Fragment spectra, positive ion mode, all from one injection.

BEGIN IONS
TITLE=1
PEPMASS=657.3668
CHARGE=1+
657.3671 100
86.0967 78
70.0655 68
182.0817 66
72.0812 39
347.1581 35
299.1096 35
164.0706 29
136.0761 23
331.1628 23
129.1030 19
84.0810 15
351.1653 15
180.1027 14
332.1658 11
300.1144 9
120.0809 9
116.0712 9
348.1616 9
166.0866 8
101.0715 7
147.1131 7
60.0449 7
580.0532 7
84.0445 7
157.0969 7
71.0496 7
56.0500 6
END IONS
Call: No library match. No confident formula. By mass alone: 136.0761 C8H10NO+, 129.1030 C6H13N2O+, 120.0809 C8H10N+, 116.0712 C5H10NO2+, 101.0715 C4H9N2O+, 86.0967 C5H12N+, 84.0810 C5H10N+, 84.0445 C4H6NO+, 72.0812 C4H10N+, 71.0496 C4H7O+, 70.0655 C4H8N+, 60.0449 C2H6NO+, 56.0500 C3H6N+. Eluted at 2.6 min.

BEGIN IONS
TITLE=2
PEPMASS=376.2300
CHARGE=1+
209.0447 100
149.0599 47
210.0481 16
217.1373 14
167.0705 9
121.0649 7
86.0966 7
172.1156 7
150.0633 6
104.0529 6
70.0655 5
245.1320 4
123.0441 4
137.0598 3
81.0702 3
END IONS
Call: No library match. No confident formula. By mass alone: 86.0966 C5H12N+, 70.0655 C4H8N+. Eluted at 2.6 min.

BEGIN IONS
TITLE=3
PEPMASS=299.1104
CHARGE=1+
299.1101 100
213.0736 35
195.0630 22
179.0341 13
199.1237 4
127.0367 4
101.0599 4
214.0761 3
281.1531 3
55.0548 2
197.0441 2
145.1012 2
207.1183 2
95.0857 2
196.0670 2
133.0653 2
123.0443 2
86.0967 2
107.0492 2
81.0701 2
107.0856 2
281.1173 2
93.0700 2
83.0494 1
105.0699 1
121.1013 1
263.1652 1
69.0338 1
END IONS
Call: [M+Na]+ of C12H20O7; best candidate, uncertain: 3R-[3R-(3R-Hydroxybutyryloxy)-butyryloxy)buteric acid, CC(O)CC(=O)OC(C)CC(=O)OC(C)CC(=O)O. Eluted at 2.6 min.
Chance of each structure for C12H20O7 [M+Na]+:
  3R-[3R-(3R-Hydroxybutyryloxy)-butyryloxy)buteric acid, CC(O)CC(=O)OC(C)CC(=O)OC(C)CC(=O)O 54%
  2-[3-(4-hydroxybutanoyloxy)butanoyloxy]butanoic acid, CCC(OC(=O)CC(C)OC(=O)CCCO)C(=O)O 3%
  not listed 43%
Peak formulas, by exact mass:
  55.0548 = C4H7+
  81.0701 = C6H9+
  93.0700 = C7H9+
  95.0857 = C7H11+
  101.0599 = C5H9O2+
  107.0492 = C7H7O+
  107.0856 = C8H11+
  123.0443 = C7H7O2+
  127.0367 = C4H8NaO3+
  133.0653 = C9H9O+
  145.1012 = C11H13+
  179.0341 = C9H7O4+
  195.0630 = C8H12NaO4+
  197.0441 = C9H9O5+
  213.0736 = C8H14NaO5+ (C4H6O2 lost)
  299.1101 = C12H20NaO7+ (precursor)

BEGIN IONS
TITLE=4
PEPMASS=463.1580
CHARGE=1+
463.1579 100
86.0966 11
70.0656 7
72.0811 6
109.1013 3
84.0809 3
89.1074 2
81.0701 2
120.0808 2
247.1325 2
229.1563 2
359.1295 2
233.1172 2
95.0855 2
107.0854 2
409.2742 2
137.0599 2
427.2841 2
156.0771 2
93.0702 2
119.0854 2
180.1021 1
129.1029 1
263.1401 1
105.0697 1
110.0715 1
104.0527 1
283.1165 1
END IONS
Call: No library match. No confident formula. By mass alone: 129.1029 C6H13N2O+, 120.0808 C8H10N+, 119.0854 C9H11+, 109.1013 C8H13+, 107.0854 C8H11+, 105.0697 C8H9+, 95.0855 C7H11+, 93.0702 C7H9+, 89.1074 C4H13N2+, 86.0966 C5H12N+, 84.0809 C5H10N+, 81.0701 C6H9+, 72.0811 C4H10N+, 70.0656 C4H8N+. Eluted at 2.6 min.

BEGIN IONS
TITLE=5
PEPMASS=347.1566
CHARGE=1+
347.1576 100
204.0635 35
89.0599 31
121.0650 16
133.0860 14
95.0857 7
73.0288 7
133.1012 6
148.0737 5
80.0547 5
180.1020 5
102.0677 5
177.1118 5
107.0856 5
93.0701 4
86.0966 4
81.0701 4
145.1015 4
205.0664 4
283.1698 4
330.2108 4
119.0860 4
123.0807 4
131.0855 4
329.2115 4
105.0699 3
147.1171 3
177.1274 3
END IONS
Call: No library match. No confident formula. By mass alone: 147.1171 C11H15+, 145.1015 C11H13+, 133.1012 C10H13+, 131.0855 C10H11+, 119.0860 C9H11+, 107.0856 C8H11+, 105.0699 C8H9+, 95.0857 C7H11+, 93.0701 C7H9+, 89.0599 C4H9O2+, 86.0966 C5H12N+, 81.0701 C6H9+, 73.0288 C3H5O2+. Eluted at 2.6 min.

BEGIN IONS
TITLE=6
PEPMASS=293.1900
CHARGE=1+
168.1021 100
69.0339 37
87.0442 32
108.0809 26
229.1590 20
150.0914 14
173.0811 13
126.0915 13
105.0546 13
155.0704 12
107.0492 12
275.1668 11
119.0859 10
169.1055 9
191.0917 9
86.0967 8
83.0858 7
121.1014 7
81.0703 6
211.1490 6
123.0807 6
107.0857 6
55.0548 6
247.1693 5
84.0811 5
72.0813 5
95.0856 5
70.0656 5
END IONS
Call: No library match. No confident formula. By mass alone: 121.1014 C9H13+, 119.0859 C9H11+, 107.0857 C8H11+, 105.0546 C4H9O3+, 95.0856 C7H11+, 87.0442 C4H7O2+, 86.0967 C5H12N+, 84.0811 C5H10N+, 83.0858 C6H11+, 81.0703 C6H9+, 72.0813 C4H10N+, 69.0339 C4H5O+, 55.0548 C4H7+. Eluted at 2.7 min.

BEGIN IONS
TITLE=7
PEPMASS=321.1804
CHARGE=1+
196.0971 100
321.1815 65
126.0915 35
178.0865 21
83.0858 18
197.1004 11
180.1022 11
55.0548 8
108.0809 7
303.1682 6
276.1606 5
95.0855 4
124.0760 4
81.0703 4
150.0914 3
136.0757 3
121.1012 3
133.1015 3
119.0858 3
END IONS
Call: Ion formula probably C17H25N2O4+. Eluted at 2.7 min.
Peak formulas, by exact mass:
  55.0548 = C4H7+
  83.0858 = C6H11+
  108.0809 = C7H10N+
  126.0915 = C7H12NO+
  178.0865 = C10H12NO2+
  180.1022 = C10H14NO2+
  196.0971 = C10H14NO3+
  276.1606 = C16H22NO3+ (CH3NO lost)
  321.1815 = C17H25N2O4+ (precursor)

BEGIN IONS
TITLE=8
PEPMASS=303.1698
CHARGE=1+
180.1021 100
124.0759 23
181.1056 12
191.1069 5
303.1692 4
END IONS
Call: Ion formula probably C17H23N2O3+. Eluted at 2.7 min.
Peak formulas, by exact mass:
  124.0759 = C7H10NO+
  180.1021 = C10H14NO2+
  191.1069 = C12H15O2+
  303.1692 = C17H23N2O3+ (precursor)

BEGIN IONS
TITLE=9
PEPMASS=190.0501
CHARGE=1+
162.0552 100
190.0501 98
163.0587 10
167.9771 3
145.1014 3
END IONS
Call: [M+H]+ of C10H7NO3; best candidate, uncertain: Kynurenic acid, O=C(O)c1cc(=O)c2ccccc2[nH]1. Likely class: Quinolines and derivatives. Eluted at 2.7 min.
Chance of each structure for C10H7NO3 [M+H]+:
  Kynurenic acid, O=C(O)c1cc(=O)c2ccccc2[nH]1 52%
  8-hydroxy-2-quinolinecarboxylic acid, O=C(O)c1ccc2cccc(O)c2n1 7%
  not listed 41%
Peak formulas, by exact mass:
  162.0552 = C9H8NO2+ (CO lost)
  190.0501 = C10H8NO3+ (precursor)

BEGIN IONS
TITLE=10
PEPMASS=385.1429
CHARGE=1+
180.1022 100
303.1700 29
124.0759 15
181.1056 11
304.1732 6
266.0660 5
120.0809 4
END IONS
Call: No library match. Formula candidates: C17H25N2O6S+ (93% of fragment height). Eluted at 2.7 min.

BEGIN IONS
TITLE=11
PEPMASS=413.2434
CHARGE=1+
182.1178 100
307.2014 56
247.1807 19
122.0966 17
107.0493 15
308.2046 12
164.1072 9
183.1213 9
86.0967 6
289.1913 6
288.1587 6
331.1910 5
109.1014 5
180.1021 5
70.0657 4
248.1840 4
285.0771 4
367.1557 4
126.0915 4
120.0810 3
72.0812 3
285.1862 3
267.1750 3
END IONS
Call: Ion formula probably C24H33N2O4+. Eluted at 2.7 min.
Peak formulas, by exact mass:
  70.0657 = C4H8N+
  86.0967 = C5H12N+
  107.0493 = C7H7O+
  109.1014 = C8H13+
  122.0966 = C8H12N+
  164.1072 = C10H14NO+
  180.1021 = C10H14NO2+
  182.1178 = C10H16NO2+
  247.1807 = C15H23N2O+
  288.1587 = C17H22NO3+
  289.1913 = C17H25N2O2+
  307.2014 = C17H27N2O3+
  331.1910 = C20H27O4+ (C4H6N2 lost)

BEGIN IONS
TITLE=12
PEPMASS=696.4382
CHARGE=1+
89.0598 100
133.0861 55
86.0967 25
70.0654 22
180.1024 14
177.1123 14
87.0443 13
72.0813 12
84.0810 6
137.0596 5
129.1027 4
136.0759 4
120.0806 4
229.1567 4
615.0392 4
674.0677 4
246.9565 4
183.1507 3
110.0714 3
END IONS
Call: Ion formula probably C30H66NO16+. Eluted at 2.7 min.
Peak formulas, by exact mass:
  87.0443 = C4H7O2+
  89.0598 = C4H9O2+
  133.0861 = C6H13O3+
  137.0596 = C8H9O2+
  177.1123 = C8H17O4+
  180.1024 = C10H14NO2+

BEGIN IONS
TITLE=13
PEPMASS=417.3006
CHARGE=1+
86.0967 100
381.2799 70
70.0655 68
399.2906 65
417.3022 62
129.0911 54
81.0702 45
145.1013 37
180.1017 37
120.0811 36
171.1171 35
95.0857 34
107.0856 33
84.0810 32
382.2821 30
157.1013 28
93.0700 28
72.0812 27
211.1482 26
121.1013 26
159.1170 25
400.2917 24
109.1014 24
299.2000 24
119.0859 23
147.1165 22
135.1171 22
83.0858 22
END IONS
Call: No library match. No confident formula. Neutral losses: H2O to 399.2906, 2 H2O to 381.2799. By mass alone: 171.1171 C13H15+, 159.1170 C12H15+, 157.1013 C12H13+, 147.1165 C11H15+, 145.1013 C11H13+, 135.1171 C10H15+, 121.1013 C9H13+, 120.0811 C8H10N+, 119.0859 C9H11+, 109.1014 C8H13+, 107.0856 C8H11+, 95.0857 C7H11+, 93.0700 C7H9+, 86.0967 C5H12N+, 84.0810 C5H10N+, 83.0858 C6H11+, 81.0702 C6H9+, 72.0812 C4H10N+, 70.0655 C4H8N+. Eluted at 2.7 min.

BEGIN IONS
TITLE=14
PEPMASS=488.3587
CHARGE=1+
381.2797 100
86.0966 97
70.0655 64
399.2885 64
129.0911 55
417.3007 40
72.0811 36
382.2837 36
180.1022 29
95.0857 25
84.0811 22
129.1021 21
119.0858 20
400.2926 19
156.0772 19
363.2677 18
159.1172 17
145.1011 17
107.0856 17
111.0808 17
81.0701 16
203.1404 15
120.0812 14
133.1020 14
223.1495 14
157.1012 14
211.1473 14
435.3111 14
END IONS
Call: Ion formula probably C26H50NO7+. Likely class: Steroids and steroid derivatives. Eluted at 2.7 min.
Peak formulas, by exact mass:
  81.0701 = C6H9+
  95.0857 = C7H11+
  107.0856 = C8H11+
  111.0808 = C7H11O+
  119.0858 = C9H11+
  129.0911 = C7H13O2+
  133.1020 = C10H13+
  145.1011 = C11H13+
  157.1012 = C12H13+
  159.1172 = C12H15+
  180.1022 = C10H14NO2+
  211.1473 = C16H19+
  223.1495 = C17H19+
  399.2885 = C26H39O3+ (H11NO4 lost)
  417.3007 = C26H41O4+ (H9NO3 lost)
  435.3111 = C26H43O5+ (2 H2O + NH3 lost)

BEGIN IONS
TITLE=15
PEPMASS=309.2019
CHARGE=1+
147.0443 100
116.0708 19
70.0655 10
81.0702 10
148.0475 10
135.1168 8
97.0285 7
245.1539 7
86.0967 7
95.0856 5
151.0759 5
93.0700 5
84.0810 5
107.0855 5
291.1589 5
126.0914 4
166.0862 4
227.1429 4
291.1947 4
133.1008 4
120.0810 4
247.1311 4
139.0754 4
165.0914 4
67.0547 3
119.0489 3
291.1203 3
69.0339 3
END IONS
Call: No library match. No confident formula. By mass alone: 116.0708 C5H10NO2+, 95.0856 C7H11+, 86.0967 C5H12N+, 81.0702 C6H9+, 70.0655 C4H8N+. Eluted at 2.7 min.

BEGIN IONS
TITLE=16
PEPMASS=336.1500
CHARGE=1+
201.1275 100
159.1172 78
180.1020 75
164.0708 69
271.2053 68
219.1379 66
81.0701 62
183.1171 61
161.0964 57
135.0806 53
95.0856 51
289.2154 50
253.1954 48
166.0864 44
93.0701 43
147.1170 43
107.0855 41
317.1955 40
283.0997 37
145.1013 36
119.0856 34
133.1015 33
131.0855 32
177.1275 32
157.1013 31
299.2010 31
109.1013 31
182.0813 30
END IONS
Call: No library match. No confident formula. By mass alone: 157.1013 C12H13+, 145.1013 C11H13+, 133.1015 C10H13+, 131.0855 C10H11+, 119.0856 C9H11+, 109.1013 C8H13+, 107.0855 C8H11+, 95.0856 C7H11+, 93.0701 C7H9+, 81.0701 C6H9+. Eluted at 2.7 min.

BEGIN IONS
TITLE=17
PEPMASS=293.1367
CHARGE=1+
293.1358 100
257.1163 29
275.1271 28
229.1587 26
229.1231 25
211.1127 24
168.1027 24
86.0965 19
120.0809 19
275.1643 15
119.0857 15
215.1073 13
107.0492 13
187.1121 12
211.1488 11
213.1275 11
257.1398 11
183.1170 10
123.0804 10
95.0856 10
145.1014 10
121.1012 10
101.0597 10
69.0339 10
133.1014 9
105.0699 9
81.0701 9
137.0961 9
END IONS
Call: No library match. No confident formula. Neutral losses: H2O to 275.1271, 2 H2O to 257.1163. By mass alone: 145.1014 C11H13+, 133.1014 C10H13+, 121.1012 C9H13+, 120.0809 C8H10N+, 119.0857 C9H11+, 105.0699 C8H9+, 95.0856 C7H11+, 86.0965 C5H12N+, 81.0701 C6H9+, 69.0339 C4H5O+. Eluted at 2.7 min.

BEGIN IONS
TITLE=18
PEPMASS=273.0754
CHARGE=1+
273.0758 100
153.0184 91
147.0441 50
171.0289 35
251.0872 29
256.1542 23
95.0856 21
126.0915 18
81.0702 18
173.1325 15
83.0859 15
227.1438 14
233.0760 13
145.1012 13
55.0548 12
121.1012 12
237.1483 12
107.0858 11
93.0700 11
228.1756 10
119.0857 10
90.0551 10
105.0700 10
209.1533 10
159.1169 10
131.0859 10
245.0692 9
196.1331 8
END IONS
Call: Ion formula C15H13O5+; adduct and structure open. Eluted at 2.7 min.

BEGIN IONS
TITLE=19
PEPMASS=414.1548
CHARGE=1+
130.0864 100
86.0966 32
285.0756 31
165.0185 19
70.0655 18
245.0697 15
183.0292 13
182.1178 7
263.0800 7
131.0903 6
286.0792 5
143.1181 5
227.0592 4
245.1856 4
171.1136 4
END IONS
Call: Ion formula probably C22H24NO7+. Eluted at 2.7 min.
Peak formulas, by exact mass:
  70.0655 = C4H8N+
  86.0966 = C5H12N+
  130.0864 = C6H12NO2+
  165.0185 = C8H5O4+
  182.1178 = C10H16NO2+
  183.0292 = C8H7O5+
  245.0697 = C13H11NO4+•
  285.0756 = C16H13O5+

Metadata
Organism: Rattus norvegicus
Acquired on: Q Exactive
Preparation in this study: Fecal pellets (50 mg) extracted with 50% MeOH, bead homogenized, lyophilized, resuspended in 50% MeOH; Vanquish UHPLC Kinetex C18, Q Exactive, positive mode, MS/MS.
Material: feces
Project: ONR RatStudy
Repository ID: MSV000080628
